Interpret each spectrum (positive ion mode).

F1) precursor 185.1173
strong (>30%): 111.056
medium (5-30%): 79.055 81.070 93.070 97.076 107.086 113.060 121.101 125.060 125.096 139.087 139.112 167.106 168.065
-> Likely formula C10H16O3 ([M+H]+, ion C10H17O3+). RT 526 s.

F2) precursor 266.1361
strong (>30%): 70.066 [C4H8N+] 74.061 [C3H8NO+] 81.070 [C6H9+] 84.081 [C5H10N+] 93.070 [C7H9+] 95.086 [C7H11+] 105.070 [C8H9+] 112.076 [C6H10NO+] 119.086 [C9H11+] 120.081 [C8H10N+] 133.101 [C10H13+] 182.050 183.053 249.195
-> Tentative composition C12H21NNaO4+. A better scan would help confirm this. Confidence 0.78. RT 527 s.

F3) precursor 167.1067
strong (>30%): 81.070 [C6H9+ loss of C4H6O2] 95.086 [C7H11+ loss of C3H4O2] 105.070 [C8H9+ loss of C2H6O2] 107.086 [C8H11+ loss of C2H4O2] 109.065 [C7H9O+ loss of C3H6O] 109.101 [C8H13+ loss of C2H2O2] 123.081 [C8H11O+ loss of C2H4O] 133.101 151.075 [C9H11O2+ loss of CH4] 151.112
medium (5-30%): 79.055 [C6H7+ loss of C4H8O2] 93.070 [C7H9+ loss of C3H6O2] 95.050 [C6H7O+ loss of C4H8O] 123.117 [C9H15+ loss of CO2]
-> Likely formula C10H14O2 ([M+H]+, ion C10H15O2+). Confidence 0.74. RT 527 s.

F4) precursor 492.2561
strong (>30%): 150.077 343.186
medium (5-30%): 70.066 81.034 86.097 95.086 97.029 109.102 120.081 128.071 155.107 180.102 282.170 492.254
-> Candidate ion formulas, none certain: C22H34N7O6+ 0.11. Fragments with one fitting formula: 155.107 C9H15O2+, 150.077 C6H8N5+, 128.071 C6H10NO2+, 120.081 C8H10N+, 109.102 C8H13+, 97.029 C5H5O2+, 95.086 C7H11+, 86.097 C5H12N+, 81.034 C5H5O+, 70.066 C4H8N+. RT 529 s.

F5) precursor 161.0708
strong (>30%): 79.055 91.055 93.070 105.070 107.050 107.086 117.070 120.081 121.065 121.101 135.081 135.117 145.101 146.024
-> Tentative composition C9H9N2O+. Much of the strong signal is not assigned to this ion. RT 530 s.

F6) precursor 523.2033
strong (>30%): 70.066 [C4H8N+] 136.076 [C8H10NO+] 260.124 [C10H18N3O5+] 261.127 [C19H17O+]
medium (5-30%): 71.069 86.061 [C4H8NO+] 114.055 [C5H8NO2+] 127.087 [C6H11N2O+] 131.082 [C5H11N2O2+] 137.079 218.113 [C8H16N3O4+] 236.092 [C12H14NO4+] 237.095 322.111 [C10H18N4O8+•]
-> Likely formula C23H30N4O10 ([M+H]+, ion C23H31N4O10+). Confidence 0.88. RT 531 s.
Structure candidates for C23H30N4O10 [M+H]+, most likely first: O=C(O)CCC(=O)NC(Cc1ccc(O)cc1)C(=O)NCC(=O)N1CCCC1C(=O)NC(CO)C(=O)O (in silico) (0.18); none of these (0.82)

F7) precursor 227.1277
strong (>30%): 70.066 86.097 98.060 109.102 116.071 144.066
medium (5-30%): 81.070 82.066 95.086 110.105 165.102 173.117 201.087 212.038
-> Precursor loses C5H8O4 to 95.086, C6H10O4 to 81.070. Fragments with one fitting formula: 173.117 C9H17O3+, 165.102 C9H13N2O+, 109.102 C8H13+, 95.086 C7H11+, 86.097 C5H12N+, 82.066 C5H8N+, 81.070 C6H9+, 70.066 C4H8N+. Often a marker: 86.097 (leucine or isoleucine immonium), 70.066 (proline immonium); isomers are possible. RT 531 s.

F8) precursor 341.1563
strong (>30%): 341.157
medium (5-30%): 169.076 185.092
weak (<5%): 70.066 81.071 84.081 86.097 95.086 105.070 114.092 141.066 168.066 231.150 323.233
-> Candidate ion formulas, none certain: C13H21N6O5+ 0.11. Fragments with one fitting formula: 141.066 C6H9N2O2+, 114.092 C6H12NO+, 105.070 C8H9+, 95.086 C7H11+, 86.097 C5H12N+, 84.081 C5H10N+, 81.071 C6H9+. Often a marker: 86.097 (leucine or isoleucine immonium), 84.081 (lysine or pipecolate immonium); isomers are possible. RT 531 s.

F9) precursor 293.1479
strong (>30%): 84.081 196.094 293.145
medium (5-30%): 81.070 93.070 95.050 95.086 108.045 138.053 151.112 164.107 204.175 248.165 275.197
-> Fragments with one fitting formula: 164.107 C10H14NO+, 151.112 C10H15O+, 108.045 C6H6NO+, 95.086 C7H11+, 95.050 C6H7O+, 93.070 C7H9+, 84.081 C5H10N+, 81.070 C6H9+. Often a marker: 84.081 (lysine or pipecolate immonium); isomers are possible. RT 532 s.

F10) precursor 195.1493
strong (>30%): 72.081 [C4H10N+] 81.070 [C6H9+] 85.065 [C5H9O+] 95.086 [C7H11+] 107.086 [C8H11+ loss of C3H8N2O] 109.065 [C7H9O+ loss of C4H10N2] 109.101 [C8H13+ loss of C3H6N2O] 121.101 [C9H13+ loss of C2H6N2O] 123.117 [C9H15+ loss of C2H4N2O] 133.101 [C10H13+ loss of CH6N2O] 135.117 [C10H15+ loss of CH4N2O] 137.096 [C9H13O+ loss of C2H6N2] 151.112 [C10H15O+ loss of CH4N2] 179.145
-> Tentative composition C11H19N2O+. A better scan would help confirm this. Confidence 0.87. RT 534 s.

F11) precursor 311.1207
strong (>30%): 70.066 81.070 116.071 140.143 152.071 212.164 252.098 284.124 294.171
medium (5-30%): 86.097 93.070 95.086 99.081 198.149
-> Fragments with one fitting formula: 152.071 C8H10NO2+, 116.071 C5H10NO2+, 99.081 C6H11O+, 95.086 C7H11+, 93.070 C7H9+, 86.097 C5H12N+, 81.070 C6H9+, 70.066 C4H8N+. Often a marker: 86.097 (leucine or isoleucine immonium), 70.066 (proline immonium); isomers are possible. RT 536 s.

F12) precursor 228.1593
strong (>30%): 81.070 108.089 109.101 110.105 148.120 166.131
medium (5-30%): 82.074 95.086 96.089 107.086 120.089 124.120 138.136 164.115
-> The ion is C12H22NO3+. Much of the strong signal is not assigned to this ion. RT 537 s.

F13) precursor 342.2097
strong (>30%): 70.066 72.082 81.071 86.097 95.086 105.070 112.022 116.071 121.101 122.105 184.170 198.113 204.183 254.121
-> Fragments with one fitting formula: 121.101 C9H13+, 116.071 C5H10NO2+, 105.070 C8H9+, 95.086 C7H11+, 86.097 C5H12N+, 81.071 C6H9+, 72.082 C4H10N+, 70.066 C4H8N+. Often a marker: 86.097 (leucine or isoleucine immonium), 70.066 (proline immonium); isomers are possible. RT 537 s.

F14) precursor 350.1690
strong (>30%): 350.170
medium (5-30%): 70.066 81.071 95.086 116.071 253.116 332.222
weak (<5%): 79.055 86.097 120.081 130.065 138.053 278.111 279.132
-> Fragments with one fitting formula: 130.065 C9H8N+, 120.081 C8H10N+, 116.071 C5H10NO2+, 95.086 C7H11+, 86.097 C5H12N+, 81.071 C6H9+, 79.055 C6H7+, 70.066 C4H8N+. Often a marker: 130.065 (indole methylene), 120.081 (phenylalanine immonium), 86.097 (leucine or isoleucine immonium); isomers are possible. RT 539 s.

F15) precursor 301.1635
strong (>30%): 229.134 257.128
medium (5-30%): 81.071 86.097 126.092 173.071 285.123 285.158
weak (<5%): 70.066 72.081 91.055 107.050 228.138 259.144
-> Fragments with one fitting formula: 126.092 C7H12NO+, 86.097 C5H12N+, 81.071 C6H9+. RT 539 s.

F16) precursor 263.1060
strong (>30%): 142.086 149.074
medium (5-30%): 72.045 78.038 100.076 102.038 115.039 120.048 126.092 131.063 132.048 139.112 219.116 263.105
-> Candidate ion formulas, none certain: C10H19N2O4S+ 0.88. The first would be C10H18N2O4S as [M+H]+. Under C10H19N2O4S+: peaks explained: 219.116 C9H19N2O2S+, 149.074 C5H13N2OS+, 142.086 C7H12NO2+, 139.112 C9H15O+, 132.048 C5H10NOS+, 131.063 C5H11N2S+, 126.092 C7H12NO+, 120.048 C4H10NOS+, 115.039 C5H7O3+, 102.038 C4H8NS+, 100.076 C5H10NO+, 78.038 C2H8NS+, 72.045 C3H6NO+. Precursor loses CO2 to 219.116, C5H8O4 to 131.063. RT 540 s.

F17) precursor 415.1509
strong (>30%): 301.119 [C16H17N2O4+] 371.161 [C20H23N2O5+ loss of CO2]
medium (5-30%): 86.097 [C5H12N+] 415.150 [C21H23N2O7+ (precursor)]
weak (<5%): 70.066 [C4H8N+] 113.060 [C6H9O2+] 241.098 [C14H13N2O2+] 283.108
-> Tentative composition C21H23N2O7+. A better scan would help confirm this. Confidence 0.52. RT 541 s.

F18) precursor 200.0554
strong (>30%): 84.045 [C4H6NO+] 86.061 [C4H8NO+] 96.045 [C5H6NO+] 112.040 [C5H6NO2+ loss of C3H4O3]
medium (5-30%): 81.070 [C6H9+] 110.060 [C6H8NO+ loss of C2H2O4] 111.044 [C6H7O2+ loss of C2H3NO3] 130.050 [C5H8NO3+ loss of C3H2O2] 137.096 138.055 [C7H8NO2+ loss of CH2O3] 140.034 [C6H6NO3+ loss of C2H4O2] 154.086 156.066 [C7H10NO3+ loss of CO2] 182.045 [C8H8NO4+ loss of H2O]
-> Tentatively Clavulanic acid, O=C(O)C1C(=CCO)OC2CC(=O)N21 or a related isomer (C8H9NO5, [M+H]+). Confidence 0.66. RT 542 s.
Structure candidates for C8H9NO5 [M+H]+, most likely first: Clavulanic acid, O=C(O)C1C(=CCO)OC2CC(=O)N21 (0.45); 2-(prop-2-ynoylamino)pentanedioic acid, C#CC(=O)NC(CCC(=O)O)C(=O)O (0.25); none of these (0.30)

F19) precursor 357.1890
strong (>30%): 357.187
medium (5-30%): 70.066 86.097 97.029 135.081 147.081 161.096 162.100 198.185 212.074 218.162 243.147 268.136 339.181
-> Fragments with one fitting formula: 135.081 C9H11O+, 97.029 C5H5O2+, 86.097 C5H12N+, 70.066 C4H8N+. Often a marker: 86.097 (leucine or isoleucine immonium), 70.066 (proline immonium); isomers are possible. RT 542 s.

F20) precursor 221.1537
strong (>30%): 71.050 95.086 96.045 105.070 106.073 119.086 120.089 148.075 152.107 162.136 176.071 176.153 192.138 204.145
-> Fragments with one fitting formula: 152.107 C9H14NO+, 119.086 C9H11+, 105.070 C8H9+, 95.086 C7H11+, 71.050 C4H7O+. RT 543 s.

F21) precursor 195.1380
strong (>30%): 81.070 [C6H9+] 91.055 [C7H7+] 93.070 [C7H9+] 95.086 [C7H11+] 105.070 [C8H9+ loss of C4H10O2] 107.086 [C8H11+ loss of C4H8O2] 109.101 [C8H13+ loss of C4H6O2] 123.055 133.101 [C10H13+ loss of C2H6O2] 137.096 [C9H13O+ loss of C3H6O] 151.112 [C10H15O+ loss of C2H4O] 155.085 179.107 [C11H15O2+ loss of CH4] 179.119
-> Likely formula C12H18O2 ([M+H]+, ion C12H19O2+). Confidence 0.85. RT 543 s.
Structure candidates for C12H18O2 [M+H]+, most likely first: C=C(C)C1CC=C(C)C(OC(C)=O)C1 (0.40); Myrtenyl acetate, CC(=O)OCC1=CCC2CC1C2(C)C (0.05); [(2E,7Z)-deca-2,7,9-trienyl] acetate, C=CC=CCCCC=CCOC(C)=O (0.04); none of these (0.51)

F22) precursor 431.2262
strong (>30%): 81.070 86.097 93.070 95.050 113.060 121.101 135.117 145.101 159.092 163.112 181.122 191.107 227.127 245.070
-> Fragments with one fitting formula: 163.112 C11H15O+, 159.092 C10H11N2+, 145.101 C11H13+, 135.117 C10H15+, 121.101 C9H13+, 113.060 C6H9O2+, 95.050 C6H7O+, 93.070 C7H9+, 86.097 C5H12N+, 81.070 C6H9+. Often a marker: 159.092 (tryptophan immonium), 86.097 (leucine or isoleucine immonium); isomers are possible. RT 545 s.

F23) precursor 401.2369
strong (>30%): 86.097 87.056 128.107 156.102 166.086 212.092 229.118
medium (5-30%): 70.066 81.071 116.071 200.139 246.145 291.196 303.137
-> Fragments with one fitting formula: 156.102 C8H14NO2+, 128.107 C7H14NO+, 116.071 C5H10NO2+, 87.056 C3H7N2O+, 86.097 C5H12N+, 81.071 C6H9+, 70.066 C4H8N+. Often a marker: 86.097 (leucine or isoleucine immonium), 70.066 (proline immonium); isomers are possible. RT 546 s.

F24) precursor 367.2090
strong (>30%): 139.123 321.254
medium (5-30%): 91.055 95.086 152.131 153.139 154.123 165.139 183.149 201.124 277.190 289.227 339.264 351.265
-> Tentative composition C18H32NaO6+. This spectrum alone may not be enough to confirm it. Much of the strong signal is not assigned to this ion. RT 547 s.

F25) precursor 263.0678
strong (>30%): 95.086 [C7H11+] 109.065 [C7H9O+] 123.081 [C8H11O+] 151.075 [C9H11O2+]
medium (5-30%): 79.055 [C6H7+] 81.070 [C6H9+] 91.055 [C7H7+] 93.070 [C7H9+] 95.050 [C6H7O+] 105.070 [C8H9+] 107.086 [C8H11+] 113.000 [CH6O4P+] 121.065 [C8H9O+] 263.068 [C10H16O6P+ (precursor)]
-> Tentative composition C10H16O6P+. Confidence 0.51. RT 547 s.
Structure candidates for C10H15O6P [M+H]+, most likely first: COP1(=O)OCC2COC(=O)C2=C(C(C)C)O1 (0.13); CCCC1=C2C(=O)OCC2COP(=O)(OC)O1 (0.03); none of these (0.84)

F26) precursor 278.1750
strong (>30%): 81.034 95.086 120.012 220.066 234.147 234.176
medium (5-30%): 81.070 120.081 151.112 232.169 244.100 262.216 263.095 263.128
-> Likely formula C16H23NO3 ([M+H]+, ion C16H24NO3+). RT 549 s.

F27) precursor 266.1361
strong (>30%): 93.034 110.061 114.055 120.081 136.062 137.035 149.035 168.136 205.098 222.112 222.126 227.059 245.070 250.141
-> The ion is C12H21NNaO4+. A better scan would help confirm this. RT 549 s.

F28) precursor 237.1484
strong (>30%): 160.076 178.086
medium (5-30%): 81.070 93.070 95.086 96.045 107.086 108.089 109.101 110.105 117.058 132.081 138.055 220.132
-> Tentative composition C14H21O3+. Much of the strong signal is not assigned to this ion. RT 550 s.

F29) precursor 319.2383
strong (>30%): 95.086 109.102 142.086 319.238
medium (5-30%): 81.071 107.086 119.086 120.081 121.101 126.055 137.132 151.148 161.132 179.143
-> Candidate ion formulas, none certain: C19H31N2O2+ 0.50. The first would be C19H30N2O2 as [M+H]+. Under C19H31N2O2+: assigned ions: 179.143 C12H19O+, 161.132 C12H17+, 151.148 C11H19+, 142.086 C7H12NO2+, 137.132 C10H17+, 126.055 C6H8NO2+, 121.101 C9H13+, 120.081 C8H10N+, 119.086 C9H11+, 109.102 C8H13+, 107.086 C8H11+, 95.086 C7H11+, 81.071 C6H9+. RT 550 s.

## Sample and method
Species: Streptomyces clavuligerus
Mass spectrometer: Q Exactive
Genotype: nocE overexpression
Extract: methanol
Study: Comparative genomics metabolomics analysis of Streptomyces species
